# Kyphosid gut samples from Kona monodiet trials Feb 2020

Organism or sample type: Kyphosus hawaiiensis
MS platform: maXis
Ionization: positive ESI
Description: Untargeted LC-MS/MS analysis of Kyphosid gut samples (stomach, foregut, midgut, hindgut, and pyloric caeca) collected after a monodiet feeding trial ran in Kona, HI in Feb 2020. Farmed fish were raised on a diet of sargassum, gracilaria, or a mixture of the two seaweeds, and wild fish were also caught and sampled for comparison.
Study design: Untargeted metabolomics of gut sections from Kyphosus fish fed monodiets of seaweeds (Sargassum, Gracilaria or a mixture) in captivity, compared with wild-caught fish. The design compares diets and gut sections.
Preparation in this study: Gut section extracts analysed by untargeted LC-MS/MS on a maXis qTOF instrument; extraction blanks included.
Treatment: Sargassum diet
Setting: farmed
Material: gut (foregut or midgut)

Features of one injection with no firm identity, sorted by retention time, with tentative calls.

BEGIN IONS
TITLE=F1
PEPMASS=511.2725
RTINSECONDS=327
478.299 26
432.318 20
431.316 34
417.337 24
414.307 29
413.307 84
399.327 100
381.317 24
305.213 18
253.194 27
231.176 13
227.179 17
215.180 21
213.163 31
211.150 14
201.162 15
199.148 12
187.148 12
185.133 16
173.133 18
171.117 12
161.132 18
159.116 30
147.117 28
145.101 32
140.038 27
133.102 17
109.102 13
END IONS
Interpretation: The ion is C27H43O7S+.
Peak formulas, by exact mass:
m/z 431.316 C27H43O4+ (SO3 lost)
m/z 413.307 C27H41O3+ (H2O4S lost)
m/z 227.179 C17H23+
m/z 215.180 C16H23+
m/z 213.163 C16H21+
m/z 199.148 C15H19+
m/z 187.148 C14H19+
m/z 185.133 C14H17+
m/z 173.133 C13H17+
m/z 171.117 C13H15+
m/z 161.132 C12H17+
m/z 159.116 C12H15+
m/z 147.117 C11H15+
m/z 145.101 C11H13+
m/z 133.102 C10H13+
m/z 109.102 C8H13+

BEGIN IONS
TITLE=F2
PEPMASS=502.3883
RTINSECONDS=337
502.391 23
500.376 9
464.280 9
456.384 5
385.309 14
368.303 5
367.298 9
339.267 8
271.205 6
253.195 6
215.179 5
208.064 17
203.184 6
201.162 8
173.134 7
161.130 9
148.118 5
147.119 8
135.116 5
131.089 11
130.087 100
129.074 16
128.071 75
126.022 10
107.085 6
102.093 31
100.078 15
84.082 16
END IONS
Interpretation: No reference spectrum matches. Formula: undetermined. Low-mass fragments fit 130.087 C6H12NO2+, 128.071 C6H10NO2+.

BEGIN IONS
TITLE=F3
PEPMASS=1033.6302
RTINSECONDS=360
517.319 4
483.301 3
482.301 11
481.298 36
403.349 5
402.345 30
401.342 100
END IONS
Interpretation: Ion formula probably C54H97O14S2+. Class: Steroids and steroid derivatives.
Peak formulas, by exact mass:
m/z 481.298 C27H45O5S+
m/z 401.342 C27H45O2+

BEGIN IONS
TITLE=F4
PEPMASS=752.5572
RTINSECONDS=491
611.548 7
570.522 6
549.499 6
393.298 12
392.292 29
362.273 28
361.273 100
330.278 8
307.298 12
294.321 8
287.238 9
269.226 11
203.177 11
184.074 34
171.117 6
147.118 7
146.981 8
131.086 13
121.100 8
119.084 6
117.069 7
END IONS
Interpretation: The ion is C43H79NO7P+.

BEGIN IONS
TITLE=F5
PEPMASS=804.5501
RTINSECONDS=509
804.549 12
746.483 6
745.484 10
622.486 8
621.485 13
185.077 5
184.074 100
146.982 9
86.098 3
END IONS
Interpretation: Ion formula probably C44H80NNaO8P+. Class: Glycerophospholipids. A better scan would help confirm this.
Peak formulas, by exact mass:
m/z 804.549 precursor
m/z 146.982 C2H5NaO4P+

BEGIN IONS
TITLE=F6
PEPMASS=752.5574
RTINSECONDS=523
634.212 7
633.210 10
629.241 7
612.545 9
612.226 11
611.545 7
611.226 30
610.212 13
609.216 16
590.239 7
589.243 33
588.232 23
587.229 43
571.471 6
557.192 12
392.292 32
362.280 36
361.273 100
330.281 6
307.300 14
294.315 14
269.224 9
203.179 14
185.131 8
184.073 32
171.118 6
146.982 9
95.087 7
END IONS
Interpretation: Ion formula probably C43H79NO7P+.

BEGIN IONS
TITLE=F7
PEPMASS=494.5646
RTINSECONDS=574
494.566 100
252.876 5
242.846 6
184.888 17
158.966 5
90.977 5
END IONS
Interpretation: Likely inorganic or metal-containing ion.

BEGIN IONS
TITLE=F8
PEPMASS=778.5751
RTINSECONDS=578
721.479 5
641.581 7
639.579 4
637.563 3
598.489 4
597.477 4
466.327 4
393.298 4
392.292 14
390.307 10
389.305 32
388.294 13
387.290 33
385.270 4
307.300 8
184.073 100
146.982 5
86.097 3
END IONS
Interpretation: Ion formula probably C45H81NO7P+.
Peak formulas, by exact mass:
m/z 392.292 C20H43NO4P+
m/z 389.305 C25H41O3+
m/z 387.290 C25H39O3+
m/z 307.300 C21H39O+
m/z 184.073 C5H15NO4P+
